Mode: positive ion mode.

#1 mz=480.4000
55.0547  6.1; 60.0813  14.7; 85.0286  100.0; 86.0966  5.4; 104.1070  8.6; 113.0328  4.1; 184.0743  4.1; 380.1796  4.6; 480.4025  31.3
Low-mass fragments fit 104.1070 C5H14NO+, 86.0966 C5H12N+, 85.0286 C4H5O2+, 60.0813 C3H10N+, 55.0547 C4H7+. Often a marker: 85.0286 (the acylcarnitine marker); isomers are possible. tR 7.5 min.

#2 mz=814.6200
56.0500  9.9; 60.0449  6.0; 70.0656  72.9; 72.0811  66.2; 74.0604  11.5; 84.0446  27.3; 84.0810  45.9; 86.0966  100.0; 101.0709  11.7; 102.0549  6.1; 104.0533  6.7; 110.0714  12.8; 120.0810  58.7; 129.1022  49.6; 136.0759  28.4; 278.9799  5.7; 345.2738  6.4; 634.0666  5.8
Low-mass fragments fit 136.0759 C8H10NO+, 120.0810 C8H10N+, 110.0714 C5H8N3+, 102.0549 C4H8NO2+, 101.0709 C4H9N2O+, 86.0966 C5H12N+, 84.0810 C5H10N+, 84.0446 C4H6NO+, 74.0604 C3H8NO+, 72.0811 C4H10N+, 70.0656 C4H8N+, 60.0449 C2H6NO+, 56.0500 C3H6N+. Often a marker: 136.0759 (tyrosine immonium), 120.0810 (phenylalanine immonium), 86.0966 (leucine or isoleucine immonium); isomers are possible. tR 5.6 min.

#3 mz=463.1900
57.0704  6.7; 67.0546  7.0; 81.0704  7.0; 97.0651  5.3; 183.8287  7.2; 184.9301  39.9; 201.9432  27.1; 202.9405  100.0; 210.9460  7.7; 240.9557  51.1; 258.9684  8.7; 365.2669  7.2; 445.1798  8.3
Low-mass fragments fit 97.0651 C6H9O+, 81.0704 C6H9+, 67.0546 C5H7+, 57.0704 C4H9+. tR 7.7 min.

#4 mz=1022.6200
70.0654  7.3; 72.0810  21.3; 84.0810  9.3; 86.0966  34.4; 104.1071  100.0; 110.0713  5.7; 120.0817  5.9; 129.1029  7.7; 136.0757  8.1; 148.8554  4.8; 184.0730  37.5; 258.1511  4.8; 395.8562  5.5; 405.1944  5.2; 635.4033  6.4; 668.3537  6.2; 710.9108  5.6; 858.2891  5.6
Low-mass fragments fit 120.0817 C8H10N+, 110.0713 C5H8N3+, 104.1071 C5H14NO+, 86.0966 C5H12N+, 84.0810 C5H10N+, 72.0810 C4H10N+, 70.0654 C4H8N+. Often a marker: 104.1071 (choline); isomers are possible. tR 6.1 min.

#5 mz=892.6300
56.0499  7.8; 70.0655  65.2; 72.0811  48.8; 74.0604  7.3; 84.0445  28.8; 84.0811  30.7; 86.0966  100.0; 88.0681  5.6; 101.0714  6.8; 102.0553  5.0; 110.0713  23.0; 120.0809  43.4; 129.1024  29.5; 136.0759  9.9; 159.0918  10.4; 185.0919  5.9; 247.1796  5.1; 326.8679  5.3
Low-mass fragments fit 159.0918 C10H11N2+, 136.0759 C8H10NO+, 120.0809 C8H10N+, 110.0713 C5H8N3+, 101.0714 C4H9N2O+, 86.0966 C5H12N+, 84.0811 C5H10N+, 84.0445 C4H6NO+, 74.0604 C3H8NO+, 72.0811 C4H10N+, 70.0655 C4H8N+, 56.0499 C3H6N+. Often a marker: 120.0809 (phenylalanine immonium), 110.0713 (histidine immonium), 86.0966 (leucine or isoleucine immonium); isomers are possible. tR 5.7 min.

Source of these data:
Organism: Mus musculus
MS platform: Q Exactive
Run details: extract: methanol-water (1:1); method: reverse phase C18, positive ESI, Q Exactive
Title: ABX 3D Mouse Plates 1-16
Repository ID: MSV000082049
